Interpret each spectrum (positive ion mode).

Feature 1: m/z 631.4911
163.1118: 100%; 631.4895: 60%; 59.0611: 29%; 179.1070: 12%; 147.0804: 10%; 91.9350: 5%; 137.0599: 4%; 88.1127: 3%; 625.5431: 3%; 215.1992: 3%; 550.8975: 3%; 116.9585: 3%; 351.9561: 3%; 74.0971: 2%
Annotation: Low-mass fragments fit 59.0611 C2H7N2+. Ranked ion formulas (unconfirmed): C34H67N2O8+ (score 0.10, explains 69%). tR 268 s.

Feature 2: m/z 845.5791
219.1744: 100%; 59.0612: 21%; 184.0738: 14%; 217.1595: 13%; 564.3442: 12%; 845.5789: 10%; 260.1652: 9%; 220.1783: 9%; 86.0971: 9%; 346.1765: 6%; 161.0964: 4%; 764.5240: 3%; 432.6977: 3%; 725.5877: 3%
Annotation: Low-mass fragments fit 86.0971 C5H12N+, 59.0612 C2H7N2+. tR 268 s.

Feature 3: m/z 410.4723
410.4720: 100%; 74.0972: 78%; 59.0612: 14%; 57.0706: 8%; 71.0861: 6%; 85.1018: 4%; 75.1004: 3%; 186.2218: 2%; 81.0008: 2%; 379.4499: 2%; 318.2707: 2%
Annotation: Ranked ion formulas (unconfirmed): C28H60N+ (score 0.82, explains 60%). Assuming C28H60N+: assigned ions: 85.1018 C6H13+, 74.0972 C4H12N+, 71.0861 C5H11+, 57.0706 C4H9+. tR 283 s.

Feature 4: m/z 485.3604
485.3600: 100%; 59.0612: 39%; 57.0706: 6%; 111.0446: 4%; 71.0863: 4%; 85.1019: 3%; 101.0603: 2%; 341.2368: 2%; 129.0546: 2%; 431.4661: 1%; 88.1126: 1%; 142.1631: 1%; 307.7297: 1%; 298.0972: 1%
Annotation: Low-mass fragments fit 85.1019 C6H13+, 71.0863 C5H11+, 59.0612 C2H7N2+, 57.0706 C4H9+. Ranked ion formulas (unconfirmed): C26H49N2O6+ (score 0.09, explains 76%). tR 265 s.

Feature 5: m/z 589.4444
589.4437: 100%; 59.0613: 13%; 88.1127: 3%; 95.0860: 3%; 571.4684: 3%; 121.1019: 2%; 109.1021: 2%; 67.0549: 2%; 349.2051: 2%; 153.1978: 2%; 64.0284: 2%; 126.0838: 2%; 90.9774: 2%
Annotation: Ion formula C34H62NaO6+; adduct and structure open. Another ion of the same compound would help confirm this. tR 272 s.

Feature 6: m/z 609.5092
59.0613: 100%; 81.0706: 44% (C6H9+); 165.0910: 28% (C10H13O2+); 95.0862: 28% (C7H11+); 83.0865: 17% (C6H11+); 74.0970: 16%; 109.1017: 15% (C8H13+); 355.0705: 14%; 73.0475: 13%; 93.0703: 12% (C7H9+); 67.0551: 12% (C5H7+); 88.1127: 11%; 133.1016: 11% (C10H13+); 573.4855: 11%
Annotation: Tentative composition C37H69O6+. Estimated probability 0.66. tR 294 s.

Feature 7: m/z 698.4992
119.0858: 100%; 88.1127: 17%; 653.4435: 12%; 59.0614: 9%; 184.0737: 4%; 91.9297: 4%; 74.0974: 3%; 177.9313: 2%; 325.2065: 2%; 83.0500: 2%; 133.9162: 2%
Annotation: Losses from the precursor: C2H7N to 653.4435. Low-mass fragments fit 119.0858 C9H11+, 88.1127 C5H14N+, 59.0614 C2H7N2+. tR 304 s.

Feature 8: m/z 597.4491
597.4492: 100% (C36H62NaO5+ precursor); 59.0612: 53%; 81.0706: 19% (C6H9+); 95.0862: 16% (C7H11+); 69.0706: 14% (C5H9+); 83.0862: 11% (C6H11+); 88.1127: 10%; 97.1017: 9% (C7H13+); 67.0551: 8% (C5H7+); 74.0972: 8%; 281.2485: 7% (C18H33O2+); 109.1016: 6% (C8H13+); 93.0705: 6% (C7H9+); 561.4883: 6%
Annotation: Tentative composition C36H62NaO5+. Another ion of the same compound would help confirm this. Estimated probability 0.74. tR 265 s.

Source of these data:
Organism: Homo sapiens
Study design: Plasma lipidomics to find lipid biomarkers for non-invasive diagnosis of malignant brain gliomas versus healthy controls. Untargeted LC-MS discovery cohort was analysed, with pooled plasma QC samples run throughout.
Extract: chloroform/methanol (2:1)
Material: plasma
Study: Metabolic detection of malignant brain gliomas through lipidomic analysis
